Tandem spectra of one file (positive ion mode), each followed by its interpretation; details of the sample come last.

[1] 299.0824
Major, >33%: 97.026 145.034. Moderate, 8-33%: 94.033 [C2H8NOS+] 96.064 101.020 101.070 [C4H9N2O+] 103.024 104.066 107.015 [C3H7O2S+] 108.038 110.039 115.035 137.049 151.035 168.074 [C7H10N3O2+] 270.169 279.126 280.068 282.100 283.135. Minor, <8%: 83.995 93.037 [C3H9OS+] 105.077 109.103 119.029 120.055 [C6H6N3+] 122.057 143.058 [C9H7N2+] 146.062 [C6H12NOS+] 147.023 [C4H7N2O2S+] 153.076 [C6H9N4O+] 159.076 [C6H11N2O3+] 163.050 [C8H7N2O2+] 260.165 270.045 291.064.
Interpretation: Tentatively 5'-Methylthioinosine, CSCC1OC(n2cnc3c(=O)[nH]cnc32)C(O)C1O or a related isomer (C11H14N4O4S, [M+H]+). This scan alone may not settle the call. Eluted at 5.2 min.
Possible structures for C11H14N4O4S [M+H]+ (probability): 5'-Methylthioinosine, CSCC1OC(n2cnc3c(=O)[nH]cnc32)C(O)C1O 27%; CSC1OC(Cn2cnc3c(=O)[nH]cnc32)C(O)C1O 6%; not listed 67%

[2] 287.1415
Major, >33%: 269.128 [C16H17N2O2+]. Moderate, 8-33%: 270.130 285.121 287.138 [C16H19N2O3+ precursor]. Minor, <8%: 92.051 96.041 99.056 108.039 110.073 111.042 112.039 113.026 114.034 115.058 117.071 130.063 [C9H8N+] 140.045 144.042 158.060 207.091 251.120 267.053 271.129 273.111 276.986 285.254.
Interpretation: Tentative composition C16H19N2O3+. Eluted at 6.3 min.
Possible structures for C16H18N2O3 [M+H]+ (probability): Pilosine, Cn1cncc1CC1COC(=O)C1C(O)c1ccccc1 25%; not listed 75%

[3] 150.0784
Major, >33%: 92.019 108.042 110.060. Moderate, 8-33%: 91.045 96.054 [C4H6N3+] 109.881 111.059 114.012 133.050 [C6H5N4+]. Minor, <8%: 50.938.
Interpretation: Tentatively CNc1ncnc2nc[nH]c12 (C6H7N5, [M+H]+). Eluted at 6.9 min.
Possible structures for C6H7N5 [M+H]+ (probability): CNc1ncnc2nc[nH]c12 57%; 3-methyladenine, Cn1cnc(=N)c2nc[nH]c21 3%; 2-[(4-aminopyrimidin-5-yl)amino]acetonitrile, N#CCNc1cncnc1N 3%; not listed 37%

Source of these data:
Source: Bacteria (unidentified marine isolate)
MS platform: micrOTOF-Q II
Material: bacterial culture extract
Method: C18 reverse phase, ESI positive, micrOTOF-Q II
Insecticidal activity class: C
Extract: ethyl acetate
Medium: A1 liquid medium
Setting: cnidarian-associated
Dataset: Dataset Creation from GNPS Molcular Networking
